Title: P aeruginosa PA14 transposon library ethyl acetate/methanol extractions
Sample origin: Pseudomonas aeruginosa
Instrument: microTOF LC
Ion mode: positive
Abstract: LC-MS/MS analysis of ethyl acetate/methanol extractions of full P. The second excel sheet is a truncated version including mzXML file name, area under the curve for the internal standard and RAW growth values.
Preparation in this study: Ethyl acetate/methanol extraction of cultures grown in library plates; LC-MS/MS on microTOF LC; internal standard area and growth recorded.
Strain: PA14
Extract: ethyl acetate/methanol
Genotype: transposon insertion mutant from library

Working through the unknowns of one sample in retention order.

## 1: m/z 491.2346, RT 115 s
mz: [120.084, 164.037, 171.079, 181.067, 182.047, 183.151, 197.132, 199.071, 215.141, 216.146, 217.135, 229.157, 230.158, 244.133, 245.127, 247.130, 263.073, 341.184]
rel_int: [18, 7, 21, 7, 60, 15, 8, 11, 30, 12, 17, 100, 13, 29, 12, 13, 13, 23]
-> Best ion formula, uncertain: C24H35N4O5S+. This spectrum alone may not be enough to confirm it.
Structure candidates for C24H34N4O5S [M+H]+, most likely first: CSCCC(N)C(=O)N1CCCC1C(=O)NC(Cc1ccccc1)C(=O)N1CCCC1C(=O)O (in silico), p=0.10 | something else, p=0.90
Assigned peaks: 245.127: C14H17N2O2+ | 244.133: C15H18NO2+ | 199.071: C8H11N2O4+ | 197.132: C15H17+ | 183.151: C10H19N2O+ | 182.047: C5H12NO4S+ | 164.037: C5H10NO3S+ | 120.084: C5H14NS+

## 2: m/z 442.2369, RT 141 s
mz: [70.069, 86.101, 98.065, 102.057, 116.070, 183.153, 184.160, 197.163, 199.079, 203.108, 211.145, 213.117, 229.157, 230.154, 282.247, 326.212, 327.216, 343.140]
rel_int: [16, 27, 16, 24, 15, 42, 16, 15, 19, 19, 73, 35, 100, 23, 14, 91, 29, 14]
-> Best ion formula, uncertain: C24H32N3O5+. This ion alone may not settle the call.
Assigned peaks: 326.212: C21H28NO2+ loss of C3H4N2O3 | 230.154: C15H20NO+ | 211.145: C11H19N2O2+ | 203.108: C13H15O2+ | 197.163: C11H21N2O+ | 116.070: C5H10NO2+ | 102.057: C4H8NO2+

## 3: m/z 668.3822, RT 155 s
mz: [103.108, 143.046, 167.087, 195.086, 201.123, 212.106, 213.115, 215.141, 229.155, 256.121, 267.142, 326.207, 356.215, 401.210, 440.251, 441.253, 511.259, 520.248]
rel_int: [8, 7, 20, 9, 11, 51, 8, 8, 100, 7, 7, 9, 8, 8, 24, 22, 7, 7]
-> Best ion formula, uncertain: C29H50N9O9+. A better scan would help confirm this.
Assigned peaks: 256.121: C13H14N5O+ | 229.155: C11H21N2O3+ | 212.106: C14H14NO+ | 143.046: C5H7N2O3+

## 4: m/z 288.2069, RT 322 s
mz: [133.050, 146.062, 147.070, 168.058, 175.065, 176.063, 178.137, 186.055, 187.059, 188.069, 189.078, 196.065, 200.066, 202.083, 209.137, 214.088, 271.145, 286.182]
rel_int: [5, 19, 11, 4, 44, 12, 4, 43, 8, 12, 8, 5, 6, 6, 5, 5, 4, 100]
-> Likely calcium adduct ion: CaC17H30N+.
